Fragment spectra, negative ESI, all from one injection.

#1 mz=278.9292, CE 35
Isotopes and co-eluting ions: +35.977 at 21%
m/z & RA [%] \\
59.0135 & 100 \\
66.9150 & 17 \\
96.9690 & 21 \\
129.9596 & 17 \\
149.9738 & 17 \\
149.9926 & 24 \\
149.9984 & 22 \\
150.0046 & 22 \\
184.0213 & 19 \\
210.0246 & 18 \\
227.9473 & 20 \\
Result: Reads as salt cluster ion (C4H6O8ClNaK-). A better scan would help confirm this. Retention time: 10.0 min.

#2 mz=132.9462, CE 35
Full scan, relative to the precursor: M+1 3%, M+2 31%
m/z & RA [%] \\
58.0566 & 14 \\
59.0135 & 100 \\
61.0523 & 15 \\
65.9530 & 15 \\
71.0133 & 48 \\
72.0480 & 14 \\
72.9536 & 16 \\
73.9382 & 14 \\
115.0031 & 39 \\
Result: Unknown. Retention time: 10.0 min.

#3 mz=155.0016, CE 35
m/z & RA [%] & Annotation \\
59.0135 & 100 & C2H3O2- loss of CH4O3S \\
76.9695 & 2 &  \\
94.9799 & 1 &  \\
Result: Ion formula probably C3H7O5S-. This spectrum alone may not be enough to confirm it. Retention time: 10.0 min.
Ranked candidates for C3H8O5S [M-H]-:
LLQ, O=S(=O)(O)CC(O)CO (0.45)
2,2-dihydroxypropane-1-sulfonic acid, CC(O)(O)CS(=O)(=O)O (0.03)
not listed (0.52)

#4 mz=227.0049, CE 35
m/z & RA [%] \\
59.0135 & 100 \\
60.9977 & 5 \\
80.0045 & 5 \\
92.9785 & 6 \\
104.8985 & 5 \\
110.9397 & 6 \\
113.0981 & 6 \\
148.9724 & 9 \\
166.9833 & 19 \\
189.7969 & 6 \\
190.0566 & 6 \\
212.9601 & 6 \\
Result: No confident match or formula. The spectrum may be mixed. Retention time: 10.1 min.

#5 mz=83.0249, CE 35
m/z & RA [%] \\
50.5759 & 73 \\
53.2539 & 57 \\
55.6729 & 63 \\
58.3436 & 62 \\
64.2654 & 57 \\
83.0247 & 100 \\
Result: Ion formula probably C3H3N2O-. A better scan would help confirm this. Some main peaks are unassigned, so the spectrum may be mixed. Retention time: 10.1 min.

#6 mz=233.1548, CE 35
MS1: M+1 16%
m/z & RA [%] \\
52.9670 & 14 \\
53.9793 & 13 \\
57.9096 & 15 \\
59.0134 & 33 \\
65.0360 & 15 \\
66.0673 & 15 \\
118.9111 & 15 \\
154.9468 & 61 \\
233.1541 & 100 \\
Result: Ion formula probably C15H21O2-. Retention time: 10.1 min.

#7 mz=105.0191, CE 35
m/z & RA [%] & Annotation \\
54.9311 & 1 &  \\
59.0135 & 100 & C2H3O2- loss of CH2O2 \\
63.9058 & 1 &  \\
Result: Ion formula probably C3H5O4-. Retention time: 10.1 min.

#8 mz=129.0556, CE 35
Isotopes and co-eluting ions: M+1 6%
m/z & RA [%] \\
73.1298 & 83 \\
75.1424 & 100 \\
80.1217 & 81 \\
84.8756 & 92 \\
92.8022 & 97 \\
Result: Ion formula probably C6H9O3-. A better scan would help confirm this. Some main peaks are unassigned, so the spectrum may be mixed. Retention time: 10.1 min.

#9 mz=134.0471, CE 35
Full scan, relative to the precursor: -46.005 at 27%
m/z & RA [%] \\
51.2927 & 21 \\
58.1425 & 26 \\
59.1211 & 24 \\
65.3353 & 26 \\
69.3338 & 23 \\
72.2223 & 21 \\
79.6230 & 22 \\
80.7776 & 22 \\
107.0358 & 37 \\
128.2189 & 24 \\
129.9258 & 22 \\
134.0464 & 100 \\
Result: The ion is C5H4N5-. A better scan would help confirm this. Some main peaks are unassigned, so the spectrum may be mixed. Retention time: 10.1 min.

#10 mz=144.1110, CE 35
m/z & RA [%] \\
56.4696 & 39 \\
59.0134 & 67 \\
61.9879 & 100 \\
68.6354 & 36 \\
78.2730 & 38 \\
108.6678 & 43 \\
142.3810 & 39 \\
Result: Ion formula probably C8H15O2-. The selected precursor is its M+1 isotope peak. Retention time: 10.1 min.

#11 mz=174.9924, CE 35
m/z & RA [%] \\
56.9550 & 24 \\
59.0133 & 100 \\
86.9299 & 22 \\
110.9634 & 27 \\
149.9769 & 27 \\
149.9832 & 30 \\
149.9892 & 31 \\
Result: Reads as inorganic or metal-containing ion. Retention time: 10.1 min.

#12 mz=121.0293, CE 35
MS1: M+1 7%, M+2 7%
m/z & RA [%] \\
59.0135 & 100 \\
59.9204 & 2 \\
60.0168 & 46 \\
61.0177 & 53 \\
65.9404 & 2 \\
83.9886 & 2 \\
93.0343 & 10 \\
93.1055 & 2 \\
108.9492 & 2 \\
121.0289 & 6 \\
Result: C7H5O2-; most likely C7H6O2 as [M-H]-. No structure assigned. Retention time: 10.1 min.

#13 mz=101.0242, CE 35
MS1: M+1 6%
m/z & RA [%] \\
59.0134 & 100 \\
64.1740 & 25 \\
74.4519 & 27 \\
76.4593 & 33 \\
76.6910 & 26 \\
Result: The ion is C4H5O3-. A better scan would help confirm this. Retention time: 10.1 min.

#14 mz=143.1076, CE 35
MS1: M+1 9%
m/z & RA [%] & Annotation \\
52.3292 & 3 &  \\
59.0135 & 100 & C2H3O2- loss of C6H12 \\
64.4586 & 4 &  \\
75.2793 & 3 &  \\
80.9162 & 3 &  \\
116.7663 & 3 &  \\
141.4797 & 3 &  \\
143.1072 & 35 & precursor \\
Result: C8H15O2-; most likely C8H16O2 as [M-H]-. No structure assigned. Retention time: 10.1 min.
Ranked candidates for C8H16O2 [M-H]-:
octanoate, CCCCCCCC(=O)O (0.27)
Hexyl acetate, CCCCCCOC(C)=O (0.06)
not listed (0.67)

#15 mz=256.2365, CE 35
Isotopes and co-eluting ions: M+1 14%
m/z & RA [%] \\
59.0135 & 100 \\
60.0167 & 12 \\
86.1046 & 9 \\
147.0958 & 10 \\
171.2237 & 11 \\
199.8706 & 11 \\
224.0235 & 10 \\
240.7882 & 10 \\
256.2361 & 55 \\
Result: C16H31O2-; most likely C16H32O2 as [M-H]-. No structure assigned. The selected precursor is its M+1 isotope peak. Retention time: 10.2 min.

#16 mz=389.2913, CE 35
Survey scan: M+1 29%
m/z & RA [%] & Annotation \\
59.0135 & 100 & C2H3O2- \\
66.9244 & 9 &  \\
98.8798 & 8 &  \\
177.9600 & 9 &  \\
192.9578 & 14 &  \\
216.1162 & 9 &  \\
317.7018 & 11 &  \\
327.1920 & 10 &  \\
Result: Ion formula probably C21H41O6-. Retention time: 10.2 min.

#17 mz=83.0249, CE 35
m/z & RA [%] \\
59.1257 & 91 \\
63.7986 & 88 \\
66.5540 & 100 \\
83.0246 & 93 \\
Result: Ion formula probably C3H3N2O-. A better scan would help confirm this. Some main peaks are unassigned, so the spectrum may be mixed. Retention time: 10.2 min.

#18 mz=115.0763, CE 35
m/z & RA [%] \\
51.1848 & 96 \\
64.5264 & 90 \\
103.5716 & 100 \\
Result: Ion formula probably C6H11O2-. A better scan would help confirm this. Some main peaks are unassigned, so the spectrum may be mixed. The spectrum may be mixed. Retention time: 10.2 min.

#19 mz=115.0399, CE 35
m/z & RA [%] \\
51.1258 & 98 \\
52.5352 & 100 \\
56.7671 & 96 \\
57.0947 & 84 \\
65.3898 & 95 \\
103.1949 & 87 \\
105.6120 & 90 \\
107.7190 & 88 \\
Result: The ion is C5H7O3-. A better scan would help confirm this. Some main peaks are unassigned, so the spectrum may be mixed. The spectrum may be mixed. Retention time: 10.2 min.

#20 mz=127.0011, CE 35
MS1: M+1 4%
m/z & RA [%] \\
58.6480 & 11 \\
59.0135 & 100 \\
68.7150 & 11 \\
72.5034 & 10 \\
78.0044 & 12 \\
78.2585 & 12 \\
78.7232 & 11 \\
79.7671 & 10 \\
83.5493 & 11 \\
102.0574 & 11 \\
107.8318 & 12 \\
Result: Ion formula probably C3H4NaO4-. This ion alone may not settle the call. Some main peaks are unassigned, so the spectrum may be mixed. Retention time: 10.2 min.

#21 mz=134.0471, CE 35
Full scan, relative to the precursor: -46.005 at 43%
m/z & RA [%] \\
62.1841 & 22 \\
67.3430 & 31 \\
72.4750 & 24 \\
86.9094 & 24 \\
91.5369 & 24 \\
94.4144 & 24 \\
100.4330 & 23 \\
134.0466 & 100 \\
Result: The ion is C5H4N5-. A better scan would help confirm this. Some main peaks are unassigned, so the spectrum may be mixed. Retention time: 10.2 min.

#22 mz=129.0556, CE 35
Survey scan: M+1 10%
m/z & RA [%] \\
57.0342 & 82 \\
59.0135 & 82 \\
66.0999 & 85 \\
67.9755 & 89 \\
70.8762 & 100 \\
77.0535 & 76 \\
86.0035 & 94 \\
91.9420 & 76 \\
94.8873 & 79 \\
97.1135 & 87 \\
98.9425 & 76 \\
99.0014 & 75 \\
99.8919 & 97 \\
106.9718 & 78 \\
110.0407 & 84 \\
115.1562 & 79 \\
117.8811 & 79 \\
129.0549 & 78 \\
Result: The ion is C6H9O3-. A better scan would help confirm this. Some main peaks are unassigned, so the spectrum may be mixed. Retention time: 10.2 min.

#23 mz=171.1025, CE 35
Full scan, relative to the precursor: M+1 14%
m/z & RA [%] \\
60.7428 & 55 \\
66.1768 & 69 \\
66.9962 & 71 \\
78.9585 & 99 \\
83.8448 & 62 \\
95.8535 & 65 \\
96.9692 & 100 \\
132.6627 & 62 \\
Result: Ion formula probably C9H15O3-. Some main peaks are unassigned, so the spectrum may be mixed. Retention time: 10.2 min.

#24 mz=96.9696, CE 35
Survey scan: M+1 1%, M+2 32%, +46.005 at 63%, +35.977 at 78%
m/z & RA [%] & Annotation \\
60.6652 & 5 &  \\
60.9928 & 67 & CHO3- loss of HCl \\
78.9587 & 100 & CClO2- loss of H2O \\
Result: Ion formula probably CH2ClO3-. A better scan would help confirm this. Retention time: 10.2 min.
Ranked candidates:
chloromethanetriol, OC(O)(O)Cl as [M-H]- (0.19)
Carbonic acid, O=C(O)O as [M+Cl]- (0.03)
not listed (0.78)

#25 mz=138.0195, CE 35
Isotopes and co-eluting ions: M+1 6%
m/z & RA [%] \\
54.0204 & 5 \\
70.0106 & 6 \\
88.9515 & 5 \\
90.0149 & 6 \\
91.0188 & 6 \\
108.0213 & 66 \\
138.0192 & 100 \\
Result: [M-H]- of C6H5NO3; best candidate, uncertain: 2-nitrophenol, O=[N+]([O-])c1ccccc1O. Retention time: 10.2 min.

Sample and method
Source: Vibrio cholerae
Instrument: Thermo Fusion Orbitrap
Method: hilic neg
Material: bacterial cells
Strain: N16961 background
Sample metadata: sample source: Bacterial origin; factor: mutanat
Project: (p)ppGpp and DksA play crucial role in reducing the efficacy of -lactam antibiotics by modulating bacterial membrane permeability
